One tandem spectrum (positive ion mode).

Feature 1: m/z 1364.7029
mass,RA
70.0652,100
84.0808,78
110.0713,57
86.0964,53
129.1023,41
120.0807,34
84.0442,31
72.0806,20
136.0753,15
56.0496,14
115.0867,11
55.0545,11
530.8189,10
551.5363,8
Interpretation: Ion formula probably C60H98N15O21+. Confidence 0.88. Retention 5.0 min.
Peak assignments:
- 136.0753: C8H10NO+
- 129.1023: C6H13N2O+
- 120.0807: C8H10N+
- 115.0867: C5H11N2O+
- 110.0713: C5H8N3+
- 86.0964: C5H12N+
- 84.0808: C5H10N+
- 84.0442: C4H6NO+
- 72.0806: C4H10N+
- 70.0652: C4H8N+
- 56.0496: C3H6N+
- 55.0545: C4H7+

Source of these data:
Species: Mus musculus
Instrument: Q Exactive
Study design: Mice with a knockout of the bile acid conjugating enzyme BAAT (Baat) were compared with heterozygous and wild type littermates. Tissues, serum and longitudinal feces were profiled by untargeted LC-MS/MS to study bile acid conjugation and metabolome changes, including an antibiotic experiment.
Material: ileum
Extract: 70% methanol
Project: BAAT knockout mouse metabolome
Repository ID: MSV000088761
